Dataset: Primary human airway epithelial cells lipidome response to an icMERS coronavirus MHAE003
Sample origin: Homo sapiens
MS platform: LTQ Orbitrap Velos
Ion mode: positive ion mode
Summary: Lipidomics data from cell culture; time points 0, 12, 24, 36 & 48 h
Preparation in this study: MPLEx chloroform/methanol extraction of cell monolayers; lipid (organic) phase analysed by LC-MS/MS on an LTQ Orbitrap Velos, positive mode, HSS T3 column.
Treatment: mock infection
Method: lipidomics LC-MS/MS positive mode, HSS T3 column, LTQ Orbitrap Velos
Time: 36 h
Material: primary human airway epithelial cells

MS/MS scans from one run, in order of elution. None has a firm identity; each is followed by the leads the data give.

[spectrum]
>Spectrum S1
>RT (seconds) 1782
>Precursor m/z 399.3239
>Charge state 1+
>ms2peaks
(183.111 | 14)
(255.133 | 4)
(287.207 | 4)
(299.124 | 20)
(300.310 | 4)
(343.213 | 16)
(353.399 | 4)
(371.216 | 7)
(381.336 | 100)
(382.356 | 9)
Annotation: Ion formula probably C27H43O2+. This scan alone may not settle the call. Much of the strong signal is not assigned to this ion.

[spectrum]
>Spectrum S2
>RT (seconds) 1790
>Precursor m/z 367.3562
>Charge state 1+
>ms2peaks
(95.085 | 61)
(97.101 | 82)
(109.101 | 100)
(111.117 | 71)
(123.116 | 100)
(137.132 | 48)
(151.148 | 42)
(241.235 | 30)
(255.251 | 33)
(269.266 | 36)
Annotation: Assigned ions: 123.116 C9H15+, 109.101 C8H13+, 97.101 C7H13+. Tentatively the lipid FA 24:1 (C24H46O2, [M+H]+). (p = 0.56)

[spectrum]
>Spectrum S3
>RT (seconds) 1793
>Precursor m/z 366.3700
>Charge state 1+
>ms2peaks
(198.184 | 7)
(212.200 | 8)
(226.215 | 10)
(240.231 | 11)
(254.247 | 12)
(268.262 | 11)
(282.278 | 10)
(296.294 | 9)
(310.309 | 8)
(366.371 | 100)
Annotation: Assigned ions: 296.294 C19H38NO+, 282.278 C18H36NO+, 268.262 C17H34NO+, 254.247 C16H32NO+, 240.231 C15H30NO+, 226.215 C14H28NO+. Tentatively N-pentylnonadec-9-enamide, CCCCCCCCCC=CCCCCCCCC(=O)NCCCCC or a related isomer (C24H47NO, [M+H]+). Class: Fatty Acyls. (p = 0.52)

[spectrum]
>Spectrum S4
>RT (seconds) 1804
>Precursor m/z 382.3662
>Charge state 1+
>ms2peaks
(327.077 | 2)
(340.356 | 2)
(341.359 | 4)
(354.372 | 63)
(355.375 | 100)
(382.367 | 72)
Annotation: Ion formula probably C24H48NO2+.

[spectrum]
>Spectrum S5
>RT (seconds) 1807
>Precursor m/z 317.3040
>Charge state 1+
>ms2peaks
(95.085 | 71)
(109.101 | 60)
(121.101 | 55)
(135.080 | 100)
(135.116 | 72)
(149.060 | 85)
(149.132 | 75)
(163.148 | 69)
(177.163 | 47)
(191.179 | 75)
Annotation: Ion formula probably C19H41O3+. This scan alone may not settle the call.

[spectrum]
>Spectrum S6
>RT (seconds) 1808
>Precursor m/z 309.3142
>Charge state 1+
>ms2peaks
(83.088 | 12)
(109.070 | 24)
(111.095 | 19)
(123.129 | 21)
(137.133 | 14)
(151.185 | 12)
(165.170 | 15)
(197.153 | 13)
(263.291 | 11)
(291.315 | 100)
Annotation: Composition C21H41O+; not identified further. This scan alone may not settle the call. Much of the strong signal is not assigned to this ion.

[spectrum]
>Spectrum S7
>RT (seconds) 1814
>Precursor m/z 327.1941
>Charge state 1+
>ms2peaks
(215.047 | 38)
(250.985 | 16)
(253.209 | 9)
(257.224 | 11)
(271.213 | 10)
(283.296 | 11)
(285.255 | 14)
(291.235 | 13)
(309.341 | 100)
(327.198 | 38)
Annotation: Composition C21H27O3+; not identified further. This scan alone may not settle the call. Much of the strong signal is not assigned to this ion.

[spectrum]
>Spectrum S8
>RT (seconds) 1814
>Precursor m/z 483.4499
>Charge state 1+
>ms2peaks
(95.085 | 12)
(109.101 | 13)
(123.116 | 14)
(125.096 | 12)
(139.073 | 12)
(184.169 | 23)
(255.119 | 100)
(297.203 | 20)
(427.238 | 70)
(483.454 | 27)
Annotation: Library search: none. Formula: undetermined. Small ions: 123.116 C9H15+, 109.101 C8H13+, 95.085 C7H11+.

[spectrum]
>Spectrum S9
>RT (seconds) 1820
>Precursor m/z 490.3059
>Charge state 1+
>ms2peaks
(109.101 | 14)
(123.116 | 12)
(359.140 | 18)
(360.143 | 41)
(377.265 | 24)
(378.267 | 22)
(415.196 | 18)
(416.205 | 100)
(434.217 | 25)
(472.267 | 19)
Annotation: Ion formula probably C28H45NO4P+. This ion alone may not settle the call.

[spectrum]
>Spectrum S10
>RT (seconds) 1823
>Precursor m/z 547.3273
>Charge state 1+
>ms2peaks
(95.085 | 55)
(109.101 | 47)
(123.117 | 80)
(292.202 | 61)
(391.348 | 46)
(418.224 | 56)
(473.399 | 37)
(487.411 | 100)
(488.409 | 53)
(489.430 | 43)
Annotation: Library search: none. Formula: undetermined. Small ions: 123.117 C9H15+, 109.101 C8H13+, 95.085 C7H11+.

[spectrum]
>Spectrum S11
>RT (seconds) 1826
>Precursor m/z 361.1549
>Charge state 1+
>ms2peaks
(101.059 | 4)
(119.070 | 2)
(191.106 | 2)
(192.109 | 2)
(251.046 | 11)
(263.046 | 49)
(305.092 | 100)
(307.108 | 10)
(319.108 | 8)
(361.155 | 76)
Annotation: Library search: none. Ranked ion formulas (unconfirmed): C20H26O4P+, score 0.69. If right, neutral C20H25O4P, [M+H]+. Assuming C20H26O4P+: main product ions: 305.092 C16H18O4P+, 263.046 C13H12O4P+. Mass differences fit C4H8 to 305.092.

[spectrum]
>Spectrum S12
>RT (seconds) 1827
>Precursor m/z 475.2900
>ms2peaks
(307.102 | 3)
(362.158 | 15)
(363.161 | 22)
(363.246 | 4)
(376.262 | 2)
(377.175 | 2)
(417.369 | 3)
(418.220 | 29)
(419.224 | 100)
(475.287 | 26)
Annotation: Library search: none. Ranked ion formulas (unconfirmed): C24H43O9+, score 0.09.

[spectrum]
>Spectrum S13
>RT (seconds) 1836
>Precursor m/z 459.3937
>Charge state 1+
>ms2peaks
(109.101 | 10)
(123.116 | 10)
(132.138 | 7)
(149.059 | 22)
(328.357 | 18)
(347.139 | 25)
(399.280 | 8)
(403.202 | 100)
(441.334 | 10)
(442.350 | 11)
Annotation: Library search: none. Formula: undetermined. Small ions: 132.138 C7H18NO+, 123.116 C9H15+, 109.101 C8H13+.

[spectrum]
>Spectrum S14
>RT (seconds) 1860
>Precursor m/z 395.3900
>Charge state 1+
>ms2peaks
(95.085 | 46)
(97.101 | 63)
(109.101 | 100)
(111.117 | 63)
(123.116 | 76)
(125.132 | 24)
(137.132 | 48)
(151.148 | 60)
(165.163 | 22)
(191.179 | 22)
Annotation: Peaks explained: 151.148 C11H19+, 137.132 C10H17+, 123.116 C9H15+, 111.117 C8H15+, 109.101 C8H13+, 97.101 C7H13+. Ion C26H51O2+, likely [M+H]+ of C26H50O2; structure open. (p = 0.80)

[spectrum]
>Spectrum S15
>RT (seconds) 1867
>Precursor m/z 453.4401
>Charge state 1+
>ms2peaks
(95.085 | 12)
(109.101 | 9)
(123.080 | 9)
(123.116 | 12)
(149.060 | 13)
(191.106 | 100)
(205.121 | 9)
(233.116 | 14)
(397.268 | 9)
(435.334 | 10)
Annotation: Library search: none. Ranked ion formulas (unconfirmed): C28H57N2O2+, score 0.11. Small ions: 123.116 C9H15+, 109.101 C8H13+, 95.085 C7H11+.

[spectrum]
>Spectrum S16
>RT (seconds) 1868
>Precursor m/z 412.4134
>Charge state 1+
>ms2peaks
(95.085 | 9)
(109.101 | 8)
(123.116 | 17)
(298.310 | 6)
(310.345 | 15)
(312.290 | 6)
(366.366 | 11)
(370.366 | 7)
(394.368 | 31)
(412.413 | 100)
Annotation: Peaks explained: 370.366 C23H48NO2+, 310.345 C21H44N+, 298.310 C19H40NO+, 123.116 C9H15+, 109.101 C8H13+, 95.085 C7H11+. Ion formula probably C26H54NO2+. (p = 0.51).
Possible structures for C26H53NO2 [M+H]+ (probability): 0.24 2-(icosylamino)-4-methylpentanoic acid, CCCCCCCCCCCCCCCCCCCCNC(CC(C)C)C(=O)O | 0.09 CCCCCCCCCCCCCCCCCCCCNC(C(=O)O)C(C)CC | 0.67 something else

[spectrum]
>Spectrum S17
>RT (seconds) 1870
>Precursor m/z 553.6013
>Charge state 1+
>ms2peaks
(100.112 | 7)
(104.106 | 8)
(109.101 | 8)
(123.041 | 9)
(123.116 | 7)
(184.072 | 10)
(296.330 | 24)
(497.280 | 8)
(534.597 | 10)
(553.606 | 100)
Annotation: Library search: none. Formula: undetermined. Small ions: 123.116 C9H15+, 109.101 C8H13+, 104.106 C5H14NO+, 100.112 C6H14N+.

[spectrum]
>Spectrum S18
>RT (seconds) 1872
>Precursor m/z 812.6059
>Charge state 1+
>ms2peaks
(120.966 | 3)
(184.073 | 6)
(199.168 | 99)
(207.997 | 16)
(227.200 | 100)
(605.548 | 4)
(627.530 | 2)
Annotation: Peaks explained: 227.200 C14H27O2+, 199.168 C12H23O2+. Likely CCCCCCCCCCCC(=O)OCCOCCOCCOCCOCCOCCOCCOCCOCCOCCOC(=O)CCCCCCCCC or a close isomer (C42H82O13, [M+NH4]+). (p = 0.76)

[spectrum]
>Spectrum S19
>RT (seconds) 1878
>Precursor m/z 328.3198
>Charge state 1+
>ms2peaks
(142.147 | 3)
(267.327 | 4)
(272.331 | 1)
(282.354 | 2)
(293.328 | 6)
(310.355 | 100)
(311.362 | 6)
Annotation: Composition C20H42NO2+; not identified further. Much of the strong signal is not assigned to this ion.

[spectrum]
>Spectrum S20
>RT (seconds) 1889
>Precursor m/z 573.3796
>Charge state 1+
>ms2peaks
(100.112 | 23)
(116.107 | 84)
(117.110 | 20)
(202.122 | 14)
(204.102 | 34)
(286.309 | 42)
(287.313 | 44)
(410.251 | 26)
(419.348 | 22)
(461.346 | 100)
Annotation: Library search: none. Formula: undetermined. Small ions: 100.112 C6H14N+.

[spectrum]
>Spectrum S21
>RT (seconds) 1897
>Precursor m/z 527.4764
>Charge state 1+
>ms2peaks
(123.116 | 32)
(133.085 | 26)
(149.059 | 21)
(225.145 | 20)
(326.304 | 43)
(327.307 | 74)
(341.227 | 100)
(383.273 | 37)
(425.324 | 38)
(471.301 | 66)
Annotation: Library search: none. Formula: undetermined. Small ions: 123.116 C9H15+.

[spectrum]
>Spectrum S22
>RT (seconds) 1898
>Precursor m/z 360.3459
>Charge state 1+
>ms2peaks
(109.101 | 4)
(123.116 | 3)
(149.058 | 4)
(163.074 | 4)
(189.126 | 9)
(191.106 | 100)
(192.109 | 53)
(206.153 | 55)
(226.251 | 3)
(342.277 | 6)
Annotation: Ion formula probably C21H46NO3+.

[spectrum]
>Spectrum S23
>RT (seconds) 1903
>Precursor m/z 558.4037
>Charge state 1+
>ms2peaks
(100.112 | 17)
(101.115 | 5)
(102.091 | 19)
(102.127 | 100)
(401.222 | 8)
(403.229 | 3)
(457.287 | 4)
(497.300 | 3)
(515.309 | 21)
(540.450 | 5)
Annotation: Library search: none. Formula: undetermined. Small ions: 102.127 C6H16N+, 100.112 C6H14N+.

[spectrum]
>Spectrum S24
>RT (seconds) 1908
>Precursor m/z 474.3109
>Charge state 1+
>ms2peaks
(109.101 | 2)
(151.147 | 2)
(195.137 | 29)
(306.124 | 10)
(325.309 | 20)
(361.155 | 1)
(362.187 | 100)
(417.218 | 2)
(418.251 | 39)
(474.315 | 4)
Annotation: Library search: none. Ranked ion formulas (unconfirmed): C28H45NO3P+, score 0.12. Mass differences fit C4H8 to 418.251.

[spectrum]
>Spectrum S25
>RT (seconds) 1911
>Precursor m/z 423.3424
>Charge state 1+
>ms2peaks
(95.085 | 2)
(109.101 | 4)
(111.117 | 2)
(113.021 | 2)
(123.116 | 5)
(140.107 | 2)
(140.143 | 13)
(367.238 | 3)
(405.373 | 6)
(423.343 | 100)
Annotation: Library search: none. Formula: undetermined. Small ions: 140.143 C9H18N+, 123.116 C9H15+, 111.117 C8H15+, 109.101 C8H13+, 95.085 C7H11+.

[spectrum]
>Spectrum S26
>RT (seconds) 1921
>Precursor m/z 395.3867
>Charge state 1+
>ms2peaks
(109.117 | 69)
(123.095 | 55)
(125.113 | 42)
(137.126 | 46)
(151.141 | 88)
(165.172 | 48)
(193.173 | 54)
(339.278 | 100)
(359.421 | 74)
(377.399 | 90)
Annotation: Composition C26H51O2+; not identified further. This scan alone may not settle the call. Much of the strong signal is not assigned to this ion.

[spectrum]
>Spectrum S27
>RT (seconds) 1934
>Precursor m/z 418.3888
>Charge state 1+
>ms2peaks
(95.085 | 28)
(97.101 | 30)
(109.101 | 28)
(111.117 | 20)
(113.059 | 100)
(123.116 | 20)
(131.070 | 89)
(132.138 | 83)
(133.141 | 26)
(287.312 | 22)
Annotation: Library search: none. Ranked ion formulas (unconfirmed): C24H52NO4+, score 0.36. Small ions: 132.138 C7H18NO+, 111.117 C8H15+, 109.101 C8H13+, 97.101 C7H13+, 95.085 C7H11+.

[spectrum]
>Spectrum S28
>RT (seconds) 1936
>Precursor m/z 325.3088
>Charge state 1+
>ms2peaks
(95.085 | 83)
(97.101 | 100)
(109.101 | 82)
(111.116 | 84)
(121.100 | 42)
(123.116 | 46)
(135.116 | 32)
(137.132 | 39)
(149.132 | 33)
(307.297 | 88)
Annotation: Main product ions: 307.297 C21H39O+, 97.101 C7H13+. Ion C21H41O2+, likely [M+H]+ of C21H40O2; structure open. Class: Fatty Acyls. (p = 0.91)

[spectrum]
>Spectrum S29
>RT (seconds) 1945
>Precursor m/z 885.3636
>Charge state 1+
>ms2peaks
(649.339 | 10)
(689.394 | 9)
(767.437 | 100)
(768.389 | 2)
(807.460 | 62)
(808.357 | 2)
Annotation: Ion formula probably C53H59O8P2+. This scan alone may not settle the call.

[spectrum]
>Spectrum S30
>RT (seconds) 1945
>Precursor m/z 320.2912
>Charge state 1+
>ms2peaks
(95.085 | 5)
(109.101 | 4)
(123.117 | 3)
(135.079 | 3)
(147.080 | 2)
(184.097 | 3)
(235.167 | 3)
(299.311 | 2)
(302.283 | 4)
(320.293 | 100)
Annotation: Fragment formulas: 109.101 C8H13+, 95.085 C7H11+. Ion formula probably C21H38NO+. (p = 0.69)

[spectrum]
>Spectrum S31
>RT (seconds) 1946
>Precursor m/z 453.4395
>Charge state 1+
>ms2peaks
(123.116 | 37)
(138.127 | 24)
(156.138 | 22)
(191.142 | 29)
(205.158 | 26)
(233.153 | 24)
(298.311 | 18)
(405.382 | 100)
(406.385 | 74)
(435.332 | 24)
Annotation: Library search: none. Formula: undetermined. Small ions: 138.127 C9H16N+, 123.116 C9H15+.

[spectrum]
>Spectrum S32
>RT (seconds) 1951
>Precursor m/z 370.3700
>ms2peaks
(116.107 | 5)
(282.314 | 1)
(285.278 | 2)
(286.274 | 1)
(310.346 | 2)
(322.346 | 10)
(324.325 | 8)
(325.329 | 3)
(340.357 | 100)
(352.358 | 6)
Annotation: Peaks explained: 352.358 C23H46NO+, 340.357 C22H46NO+, 324.325 C21H42NO+, 322.346 C22H44N+, 116.107 C6H14NO+. Ion formula probably C23H48NO2+. (p = 0.78)

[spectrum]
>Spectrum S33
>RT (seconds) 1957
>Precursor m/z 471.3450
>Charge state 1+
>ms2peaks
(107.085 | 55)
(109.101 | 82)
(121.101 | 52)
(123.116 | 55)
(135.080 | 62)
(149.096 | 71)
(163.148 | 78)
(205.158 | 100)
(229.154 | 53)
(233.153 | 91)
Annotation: Fragments: 233.153 C15H21O2+, 205.158 C14H21O+. Ion C30H47O4+, likely [M+H]+ of C30H46O4; structure open. (p = 0.77)

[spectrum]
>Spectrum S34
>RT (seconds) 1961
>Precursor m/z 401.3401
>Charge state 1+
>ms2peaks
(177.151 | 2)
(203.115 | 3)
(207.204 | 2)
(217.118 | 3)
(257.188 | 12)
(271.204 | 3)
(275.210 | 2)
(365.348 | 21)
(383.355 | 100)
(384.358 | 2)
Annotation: Composition C27H45O2+; not identified further. This scan alone may not settle the call. Much of the strong signal is not assigned to this ion.
